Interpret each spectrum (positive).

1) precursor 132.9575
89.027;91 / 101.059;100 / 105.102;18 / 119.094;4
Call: Reads as inorganic or metal-containing ion. A better scan would help confirm this. Confidence 0.69. Retention 11.8 min.

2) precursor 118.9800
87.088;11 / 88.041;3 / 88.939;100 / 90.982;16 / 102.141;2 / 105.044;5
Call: Reads as inorganic or metal-containing ion. A better scan would help confirm this. Confidence 0.78. Retention 11.6 min.

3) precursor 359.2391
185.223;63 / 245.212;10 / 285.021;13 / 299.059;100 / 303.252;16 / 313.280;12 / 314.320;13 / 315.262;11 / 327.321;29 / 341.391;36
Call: Reads as siloxane background ion. A better scan would help confirm this. Confidence 0.93. Retention 11.8 min.

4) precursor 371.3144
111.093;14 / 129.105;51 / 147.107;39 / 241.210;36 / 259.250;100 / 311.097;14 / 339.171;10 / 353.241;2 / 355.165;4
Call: Best ion formula, uncertain: C22H43O4+. A better scan would help confirm this. Some main peaks are unassigned, so the spectrum may be mixed. Retention 11.8 min.

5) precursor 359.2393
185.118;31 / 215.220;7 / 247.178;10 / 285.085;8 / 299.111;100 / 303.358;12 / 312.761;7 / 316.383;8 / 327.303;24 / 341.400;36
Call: Reads as siloxane background ion. A better scan would help confirm this. Confidence 0.93. Retention 11.8 min.

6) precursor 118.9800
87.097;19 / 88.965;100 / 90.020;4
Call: Reads as inorganic or metal-containing ion. A better scan would help confirm this. Confidence 0.78. Retention 11.7 min.

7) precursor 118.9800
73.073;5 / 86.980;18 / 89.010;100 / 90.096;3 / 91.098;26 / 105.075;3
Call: Reads as inorganic or metal-containing ion. A better scan would help confirm this. Confidence 0.78. Retention 11.6 min.

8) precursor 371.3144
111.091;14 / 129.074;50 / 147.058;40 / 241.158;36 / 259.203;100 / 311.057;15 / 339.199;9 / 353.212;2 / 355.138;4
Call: Best ion formula, uncertain: C22H43O4+. A better scan would help confirm this. Some main peaks are unassigned, so the spectrum may be mixed. Retention 11.8 min.

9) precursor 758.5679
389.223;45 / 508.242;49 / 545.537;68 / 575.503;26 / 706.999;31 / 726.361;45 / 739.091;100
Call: Best ion formula, uncertain: C42H81NO8P+. Retention 11.7 min.

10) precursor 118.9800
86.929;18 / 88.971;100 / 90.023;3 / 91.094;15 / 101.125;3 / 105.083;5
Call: Reads as inorganic or metal-containing ion. Confidence 0.80. Retention 11.7 min.

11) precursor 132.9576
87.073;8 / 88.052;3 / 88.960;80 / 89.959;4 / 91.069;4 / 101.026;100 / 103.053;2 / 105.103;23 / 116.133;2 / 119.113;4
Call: Reads as inorganic or metal-containing ion. A better scan would help confirm this. Confidence 0.73. Retention 11.8 min.

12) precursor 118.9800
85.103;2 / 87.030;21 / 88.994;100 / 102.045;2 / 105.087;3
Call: Reads as inorganic or metal-containing ion. A better scan would help confirm this. Confidence 0.78. Retention 11.7 min.

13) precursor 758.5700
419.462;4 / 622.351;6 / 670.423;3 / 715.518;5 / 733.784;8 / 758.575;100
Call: Best ion formula, uncertain: C42H81NO8P+. A better scan would help confirm this. Retention 11.7 min.

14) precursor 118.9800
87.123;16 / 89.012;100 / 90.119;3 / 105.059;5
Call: Reads as inorganic or metal-containing ion. A better scan would help confirm this. Confidence 0.78. Retention 11.7 min.

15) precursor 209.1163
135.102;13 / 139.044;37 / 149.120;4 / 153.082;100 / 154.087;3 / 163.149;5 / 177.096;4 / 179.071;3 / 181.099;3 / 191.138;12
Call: Composition C12H17O3+; not identified further. A better scan would help confirm this. Some main peaks are unassigned, so the spectrum may be mixed. Retention 11.6 min.

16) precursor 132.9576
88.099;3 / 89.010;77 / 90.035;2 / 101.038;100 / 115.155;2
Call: Reads as inorganic or metal-containing ion. A better scan would help confirm this. Confidence 0.74. Retention 11.8 min.

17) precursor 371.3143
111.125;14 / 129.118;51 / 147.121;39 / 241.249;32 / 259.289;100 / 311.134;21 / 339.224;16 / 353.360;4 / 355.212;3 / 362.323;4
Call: Best ion formula, uncertain: C22H43O4+. A better scan would help confirm this. Some main peaks are unassigned, so the spectrum may be mixed. Retention 11.7 min.

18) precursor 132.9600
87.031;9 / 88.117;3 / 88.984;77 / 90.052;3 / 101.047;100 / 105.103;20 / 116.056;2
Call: Reads as inorganic or metal-containing ion. A better scan would help confirm this. Confidence 0.78. Retention 11.7 min.

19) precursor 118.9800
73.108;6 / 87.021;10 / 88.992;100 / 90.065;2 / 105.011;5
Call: Reads as inorganic or metal-containing ion. A better scan would help confirm this. Confidence 0.78. Retention 11.7 min.

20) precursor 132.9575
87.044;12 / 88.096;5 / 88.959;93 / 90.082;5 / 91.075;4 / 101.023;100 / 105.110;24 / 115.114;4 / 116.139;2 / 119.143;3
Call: Reads as inorganic or metal-containing ion. A better scan would help confirm this. Confidence 0.61. Retention 11.7 min.

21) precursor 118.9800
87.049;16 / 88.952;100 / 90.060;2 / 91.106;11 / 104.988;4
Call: Reads as inorganic or metal-containing ion. A better scan would help confirm this. Confidence 0.78. Retention 11.6 min.

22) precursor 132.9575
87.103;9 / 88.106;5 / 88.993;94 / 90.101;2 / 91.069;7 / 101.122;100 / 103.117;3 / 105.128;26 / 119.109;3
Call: Reads as inorganic or metal-containing ion. A better scan would help confirm this. Confidence 0.68. Retention 11.6 min.

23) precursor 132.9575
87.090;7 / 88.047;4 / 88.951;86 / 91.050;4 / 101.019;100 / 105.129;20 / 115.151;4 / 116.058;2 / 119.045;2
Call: Reads as inorganic or metal-containing ion. A better scan would help confirm this. Confidence 0.69. Retention 11.7 min.

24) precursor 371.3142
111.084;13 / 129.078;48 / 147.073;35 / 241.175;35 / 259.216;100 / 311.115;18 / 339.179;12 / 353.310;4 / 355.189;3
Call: Best ion formula, uncertain: C22H43O4+. A better scan would help confirm this. Some main peaks are unassigned, so the spectrum may be mixed. Retention 11.7 min.

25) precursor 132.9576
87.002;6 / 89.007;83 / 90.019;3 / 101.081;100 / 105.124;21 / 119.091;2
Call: Reads as inorganic or metal-containing ion. A better scan would help confirm this. Confidence 0.71. Retention 11.7 min.

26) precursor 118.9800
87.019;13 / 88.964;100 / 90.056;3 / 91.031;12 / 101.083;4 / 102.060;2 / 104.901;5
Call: Reads as inorganic or metal-containing ion. A better scan would help confirm this. Confidence 0.78. Retention 11.8 min.

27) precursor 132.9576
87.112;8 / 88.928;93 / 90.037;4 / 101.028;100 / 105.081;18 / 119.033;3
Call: Reads as inorganic or metal-containing ion. A better scan would help confirm this. Confidence 0.61. Retention 11.7 min.

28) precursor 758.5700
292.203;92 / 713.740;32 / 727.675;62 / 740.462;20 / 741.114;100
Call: Best ion formula, uncertain: C42H81NO8P+. A better scan would help confirm this. Retention 11.7 min.

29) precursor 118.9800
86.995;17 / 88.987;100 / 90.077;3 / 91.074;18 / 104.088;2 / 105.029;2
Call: Reads as inorganic or metal-containing ion. A better scan would help confirm this. Confidence 0.78. Retention 11.7 min.

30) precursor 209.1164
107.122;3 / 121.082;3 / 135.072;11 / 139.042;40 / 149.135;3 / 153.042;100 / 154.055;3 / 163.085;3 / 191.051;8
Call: Composition C12H17O3+; not identified further. A better scan would help confirm this. Some main peaks are unassigned, so the spectrum may be mixed. Retention 11.6 min.

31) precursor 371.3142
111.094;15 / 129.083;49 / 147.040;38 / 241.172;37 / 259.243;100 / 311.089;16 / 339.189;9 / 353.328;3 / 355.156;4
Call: Best ion formula, uncertain: C22H43O4+. A better scan would help confirm this. Some main peaks are unassigned, so the spectrum may be mixed. Retention 11.8 min.

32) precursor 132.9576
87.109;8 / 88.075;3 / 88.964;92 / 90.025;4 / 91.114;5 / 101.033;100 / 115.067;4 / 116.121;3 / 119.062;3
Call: Reads as inorganic or metal-containing ion. A better scan would help confirm this. Confidence 0.74. Retention 11.7 min.

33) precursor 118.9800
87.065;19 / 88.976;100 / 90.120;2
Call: Reads as inorganic or metal-containing ion. A better scan would help confirm this. Confidence 0.78. Retention 11.6 min.

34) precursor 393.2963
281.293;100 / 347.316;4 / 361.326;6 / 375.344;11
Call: Best ion formula, uncertain: C22H42NaO4+. This ion alone may not settle the call. Some main peaks are unassigned, so the spectrum may be mixed. Retention 11.7 min.

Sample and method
Acquired on: LTQ Orbitrap Velos (Thermo Scientific)
Preparation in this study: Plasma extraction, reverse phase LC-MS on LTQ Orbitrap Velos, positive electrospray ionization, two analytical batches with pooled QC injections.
Run type: pooled QC
Project: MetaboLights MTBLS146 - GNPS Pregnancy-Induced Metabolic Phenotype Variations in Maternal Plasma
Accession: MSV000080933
